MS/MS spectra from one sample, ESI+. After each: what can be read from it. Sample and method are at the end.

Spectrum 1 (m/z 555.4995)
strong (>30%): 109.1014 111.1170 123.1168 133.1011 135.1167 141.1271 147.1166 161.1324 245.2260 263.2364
Small ions: 161.1324 C12H17+, 147.1166 C11H15+, 141.1271 C9H17O+, 135.1167 C10H15+, 133.1011 C10H13+, 123.1168 C9H15+, 111.1170 C8H15+, 109.1014 C8H13+. tR 8.5 min.

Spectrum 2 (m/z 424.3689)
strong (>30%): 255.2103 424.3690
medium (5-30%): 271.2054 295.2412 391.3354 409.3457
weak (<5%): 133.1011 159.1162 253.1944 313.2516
Small ions: 159.1162 C12H15+, 133.1011 C10H13+. tR 8.5 min.

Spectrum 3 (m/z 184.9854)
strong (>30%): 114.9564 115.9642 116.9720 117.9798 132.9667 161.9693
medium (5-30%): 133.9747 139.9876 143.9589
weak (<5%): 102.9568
Likely inorganic or metal-containing ion. Estimated probability 0.80. tR 8.5 min.

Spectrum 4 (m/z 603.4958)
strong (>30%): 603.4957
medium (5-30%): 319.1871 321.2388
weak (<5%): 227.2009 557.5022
No confident match or formula. tR 8.5 min.

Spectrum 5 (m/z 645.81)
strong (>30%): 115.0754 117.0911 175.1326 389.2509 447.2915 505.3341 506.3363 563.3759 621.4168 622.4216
Small ions: 117.0911 C6H13O2+, 115.0754 C6H11O2+. tR 8.5 min.

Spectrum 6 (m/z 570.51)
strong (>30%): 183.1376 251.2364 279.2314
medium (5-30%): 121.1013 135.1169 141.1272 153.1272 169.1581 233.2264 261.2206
Small ions: 153.1272 C10H17O+, 141.1272 C9H17O+, 135.1169 C10H15+. tR 8.5 min.

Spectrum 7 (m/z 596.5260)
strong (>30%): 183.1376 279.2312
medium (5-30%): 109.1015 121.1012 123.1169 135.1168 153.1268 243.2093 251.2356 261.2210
Small ions: 135.1168 C10H15+, 123.1169 C9H15+, 109.1015 C8H13+. tR 8.6 min.

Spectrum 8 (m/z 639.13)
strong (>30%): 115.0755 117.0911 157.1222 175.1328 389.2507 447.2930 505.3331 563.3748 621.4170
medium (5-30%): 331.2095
Small ions: 157.1222 C9H17O2+, 117.0911 C6H13O2+, 115.0755 C6H11O2+. tR 8.6 min.

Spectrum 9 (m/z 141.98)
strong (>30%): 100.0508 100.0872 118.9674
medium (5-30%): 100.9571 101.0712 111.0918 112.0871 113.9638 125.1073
Unknown. tR 8.6 min.

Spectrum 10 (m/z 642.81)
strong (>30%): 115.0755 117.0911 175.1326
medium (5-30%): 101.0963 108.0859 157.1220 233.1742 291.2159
Small ions: 157.1220 C9H17O2+, 117.0911 C6H13O2+, 115.0755 C6H11O2+, 101.0963 C6H13O+. tR 8.6 min.

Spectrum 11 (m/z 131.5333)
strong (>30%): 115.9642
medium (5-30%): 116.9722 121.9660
Likely inorganic or metal-containing ion. Estimated probability 0.80. tR 8.6 min.

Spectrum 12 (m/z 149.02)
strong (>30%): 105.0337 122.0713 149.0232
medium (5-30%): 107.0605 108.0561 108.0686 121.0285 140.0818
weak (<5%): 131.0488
Not annotated. tR 8.6 min.

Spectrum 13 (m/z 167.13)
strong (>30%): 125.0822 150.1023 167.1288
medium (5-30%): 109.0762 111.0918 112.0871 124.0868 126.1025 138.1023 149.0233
Small ions: 150.1023 C8H12N3+, 138.1023 C7H12N3+, 126.1025 C6H12N3+, 125.0822 C5H9N4+, 124.0868 C6H10N3+, 111.0918 C6H11N2+, 109.0762 C6H9N2+. tR 8.6 min.

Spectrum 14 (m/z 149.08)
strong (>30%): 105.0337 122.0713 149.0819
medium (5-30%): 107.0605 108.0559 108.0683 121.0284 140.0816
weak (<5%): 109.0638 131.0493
Unassigned. tR 8.6 min.

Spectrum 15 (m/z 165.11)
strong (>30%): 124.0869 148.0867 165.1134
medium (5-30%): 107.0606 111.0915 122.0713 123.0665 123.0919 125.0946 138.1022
Small ions: 111.0915 C6H11N2+. tR 8.6 min.

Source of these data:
Organisms in the study include: Homo sapiens, Felis catus
Acquired on: qExactive
Extract: 70% methanol swab extract
Method: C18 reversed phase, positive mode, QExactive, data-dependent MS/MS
Project: Fermentation Festival Samples GNPS
Keywords: Fermentation
Accession: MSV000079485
